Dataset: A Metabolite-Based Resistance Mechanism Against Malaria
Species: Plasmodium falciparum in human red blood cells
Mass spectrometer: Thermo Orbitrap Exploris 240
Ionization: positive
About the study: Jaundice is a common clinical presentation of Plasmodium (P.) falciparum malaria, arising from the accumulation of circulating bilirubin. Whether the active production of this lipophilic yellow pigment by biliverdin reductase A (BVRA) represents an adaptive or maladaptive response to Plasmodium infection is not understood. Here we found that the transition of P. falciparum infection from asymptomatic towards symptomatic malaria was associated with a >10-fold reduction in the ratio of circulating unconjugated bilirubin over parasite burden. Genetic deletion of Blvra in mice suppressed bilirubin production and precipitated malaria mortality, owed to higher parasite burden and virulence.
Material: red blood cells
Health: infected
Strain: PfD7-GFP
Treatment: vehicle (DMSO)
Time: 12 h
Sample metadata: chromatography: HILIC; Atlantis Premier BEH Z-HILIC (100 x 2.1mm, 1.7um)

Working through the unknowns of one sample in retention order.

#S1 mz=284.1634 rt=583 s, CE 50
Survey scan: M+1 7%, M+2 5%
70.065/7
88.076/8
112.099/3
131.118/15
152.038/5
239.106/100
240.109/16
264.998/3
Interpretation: Neutral losses: C2H7N to 239.106. Candidate ion formulas, none certain: C10H26N3O4S+ (score 0.57, explains 67%); C18H22NO2+ (score 0.29, explains 53%). If right, neutral C10H25N3O4S, [M+H]+. If C10H26N3O4S+: assigned ions: 239.106 C8H19N2O4S+, 152.038 C4H10NO3S+, 131.118 C6H15N2O+, 88.076 C4H10NO+, 70.065 C4H8N+. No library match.

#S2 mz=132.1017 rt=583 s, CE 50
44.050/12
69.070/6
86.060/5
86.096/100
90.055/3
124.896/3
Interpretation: Likely Leucine, CC(C)CC(N)C(=O)O or a close isomer (C6H13NO2, [M+H]+). Class: Carboxylic acids and derivatives.
Structure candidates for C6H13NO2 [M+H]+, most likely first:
Leucine, CC(C)CC(N)C(=O)O, p=82%
other, p=18%
Fragment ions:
44.050 = C2H6N+ (C4H8O2 lost)
69.070 = C5H9+ (CH5NO2 lost)
86.060 = C4H8NO+ (C2H6O lost)
86.096 = C5H12N+ (CH2O2 lost)

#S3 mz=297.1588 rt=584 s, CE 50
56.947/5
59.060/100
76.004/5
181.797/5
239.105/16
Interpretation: Best ion formula, uncertain: C18H21N2O2+. This scan alone may not settle the call.
Fragment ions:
59.060 = C2H7N2+
239.105 = C16H15O2+ (C2H6N2 lost)

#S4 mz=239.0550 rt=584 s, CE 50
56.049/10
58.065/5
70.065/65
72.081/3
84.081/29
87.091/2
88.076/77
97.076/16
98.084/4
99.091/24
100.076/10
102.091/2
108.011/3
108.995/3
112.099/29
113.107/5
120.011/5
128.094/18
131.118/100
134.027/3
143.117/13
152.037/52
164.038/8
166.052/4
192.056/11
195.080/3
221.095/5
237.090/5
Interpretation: By mass alone: 88.076 C4H10NO+, 56.049 C3H6N+. Formula: undetermined. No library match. The spectrum may be mixed.

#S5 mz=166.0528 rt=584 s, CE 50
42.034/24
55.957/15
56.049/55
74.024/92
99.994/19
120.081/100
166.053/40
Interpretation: [M+H]+ of C5H11NO3S, probably Methionine sulfoxide, C[S+]([O-])CCC(N)C(=O)O. Class: Carboxylic acids and derivatives.
Structure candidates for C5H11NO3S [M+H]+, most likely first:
Methionine sulfoxide, C[S+]([O-])CCC(N)C(=O)O, p=83%
other, p=17%
Fragment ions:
42.034 = C2H4N+ (C3H8O3S lost)
56.049 = C3H6N+ (C2H6O3S lost)
74.024 = C2H4NO2+ (C3H8OS lost)
166.053 = C5H12NO3S+ precursor

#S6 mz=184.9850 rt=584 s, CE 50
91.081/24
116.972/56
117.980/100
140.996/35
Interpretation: Reads as inorganic or metal-containing ion.

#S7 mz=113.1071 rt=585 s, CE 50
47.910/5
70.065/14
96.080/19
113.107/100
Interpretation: C6H13N2+; most likely C6H12N2 as [M+H]+. No structure assigned.
Fragment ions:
70.065 = C4H8N+ (C2H5N lost)
96.080 = C6H10N+ (NH3 lost)
113.107 = C6H13N2+ precursor

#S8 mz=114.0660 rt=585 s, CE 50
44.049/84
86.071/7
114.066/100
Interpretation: [M+H]+ of C4H7N3O, probably Creatinine, CN1CC(=O)NC1=N.
Structure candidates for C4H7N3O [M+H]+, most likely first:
Creatinine, CN1CC(=O)NC1=N, p=85%
other, p=15%
Fragment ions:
44.049 = C2H6N+ (C2H2N2O lost)
86.071 = C3H8N3+ (CO lost)
114.066 = C4H8N3O+ precursor

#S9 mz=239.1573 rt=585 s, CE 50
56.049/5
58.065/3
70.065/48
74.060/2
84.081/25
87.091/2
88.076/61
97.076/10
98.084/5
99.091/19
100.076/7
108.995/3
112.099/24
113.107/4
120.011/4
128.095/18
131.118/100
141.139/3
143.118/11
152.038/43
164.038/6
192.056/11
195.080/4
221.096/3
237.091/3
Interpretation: By mass alone: 99.091 C5H11N2+, 97.076 C5H9N2+, 84.081 C5H10N+, 70.065 C4H8N+, 56.049 C3H6N+. Often a marker: 84.081 (lysine or pipecolate immonium), 70.065 (proline immonium); isomers are possible. Formula: undetermined. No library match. The spectrum may be mixed.

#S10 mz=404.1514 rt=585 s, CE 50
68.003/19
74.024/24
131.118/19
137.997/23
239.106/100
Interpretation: By mass alone: 131.118 C6H15N2O+, 74.024 C2H4NO2+. Formula: undetermined. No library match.

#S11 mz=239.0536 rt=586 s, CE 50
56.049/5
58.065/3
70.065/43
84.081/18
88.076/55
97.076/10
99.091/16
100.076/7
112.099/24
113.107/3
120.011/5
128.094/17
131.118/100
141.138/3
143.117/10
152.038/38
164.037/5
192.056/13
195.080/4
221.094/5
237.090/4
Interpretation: By mass alone: 88.076 C4H10NO+. Formula: undetermined. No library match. The spectrum may be mixed.

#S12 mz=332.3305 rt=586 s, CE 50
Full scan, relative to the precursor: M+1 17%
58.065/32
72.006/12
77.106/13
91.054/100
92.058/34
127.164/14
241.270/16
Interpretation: Likely Benzyl-dimethyl-tetradecylammonium, CCCCCCCCCCCCCC[N+](C)(C)Cc1ccccc1 or a close isomer (C23H42N, [M]+).
Structure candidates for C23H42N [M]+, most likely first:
Benzyl-dimethyl-tetradecylammonium, CCCCCCCCCCCCCC[N+](C)(C)Cc1ccccc1, p=80%
other, p=20%
Fragment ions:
58.065 = C3H8N+
91.054 = C7H7+

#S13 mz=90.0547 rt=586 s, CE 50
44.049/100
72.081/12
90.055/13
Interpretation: Tentatively Alanine, CC(N)C(=O)O (C3H7NO2, [M+H]+). Class: Carboxylic acids and derivatives.
Structure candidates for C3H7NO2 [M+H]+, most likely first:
Alanine, CC(N)C(=O)O, p=51%
Sarcosine, CNCC(=O)O, p=13%
other, p=36%
Fragment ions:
44.049 = C2H6N+ (CH2O2 lost)
90.055 = C3H8NO2+ precursor

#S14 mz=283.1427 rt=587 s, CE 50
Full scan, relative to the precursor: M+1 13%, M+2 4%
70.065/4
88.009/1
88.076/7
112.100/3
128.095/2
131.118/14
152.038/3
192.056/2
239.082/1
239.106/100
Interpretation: By mass alone: 131.118 C6H15N2O+, 88.076 C4H10NO+. Formula: undetermined. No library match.

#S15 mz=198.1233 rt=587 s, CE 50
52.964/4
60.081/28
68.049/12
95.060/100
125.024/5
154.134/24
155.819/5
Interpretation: [M+H]+ of C9H15N3O2, probably Hercynine, C[N+](C)(C)C(Cc1cnc[nH]1)C(=O)[O-]. Class: Carboxylic acids and derivatives.
Structure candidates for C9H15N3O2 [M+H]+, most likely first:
Hercynine, C[N+](C)(C)C(Cc1cnc[nH]1)C(=O)[O-], p=71%
other, p=29%
Fragment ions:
60.081 = C3H10N+ protonated trimethylamine
68.049 = C4H6N+ (C5H10N2O2 lost)
95.060 = C5H7N2+ (C4H9NO2 lost)
154.134 = C8H16N3+ (CO2 lost)

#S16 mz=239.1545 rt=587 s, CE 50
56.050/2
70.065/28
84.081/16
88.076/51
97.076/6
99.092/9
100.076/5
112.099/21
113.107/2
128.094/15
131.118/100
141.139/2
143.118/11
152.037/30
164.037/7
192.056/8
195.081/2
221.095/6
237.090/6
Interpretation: By mass alone: 131.118 C6H15N2O+, 88.076 C4H10NO+. Formula: undetermined. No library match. The spectrum may be mixed.

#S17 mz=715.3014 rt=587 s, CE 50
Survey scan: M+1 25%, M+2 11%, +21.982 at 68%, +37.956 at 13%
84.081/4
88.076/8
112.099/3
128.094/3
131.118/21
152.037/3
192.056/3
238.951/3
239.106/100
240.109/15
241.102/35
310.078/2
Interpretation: By mass alone: 131.118 C6H15N2O+, 88.076 C4H10NO+. Formula: undetermined. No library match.

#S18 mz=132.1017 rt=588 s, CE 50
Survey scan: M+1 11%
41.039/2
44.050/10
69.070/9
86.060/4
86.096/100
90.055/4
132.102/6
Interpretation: Likely Leucine, CC(C)CC(N)C(=O)O or a close isomer (C6H13NO2, [M+H]+). Class: Carboxylic acids and derivatives.
Structure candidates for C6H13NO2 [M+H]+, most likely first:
Leucine, CC(C)CC(N)C(=O)O, p=83%
other, p=17%
Fragment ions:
44.050 = C2H6N+ (C4H8O2 lost)
69.070 = C5H9+ (CH5NO2 lost)
86.096 = C5H12N+ (CH2O2 lost)
132.102 = C6H14NO2+ precursor

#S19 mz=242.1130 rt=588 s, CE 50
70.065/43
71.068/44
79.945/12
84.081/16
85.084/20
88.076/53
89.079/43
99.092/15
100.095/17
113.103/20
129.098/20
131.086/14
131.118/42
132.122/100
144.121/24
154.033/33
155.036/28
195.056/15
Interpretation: By mass alone: 131.118 C6H15N2O+, 99.092 C5H11N2+, 88.076 C4H10NO+, 84.081 C5H10N+, 70.065 C4H8N+. Often a marker: 84.081 (lysine or pipecolate immonium), 70.065 (proline immonium); isomers are possible. Formula: undetermined. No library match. The spectrum may be mixed.
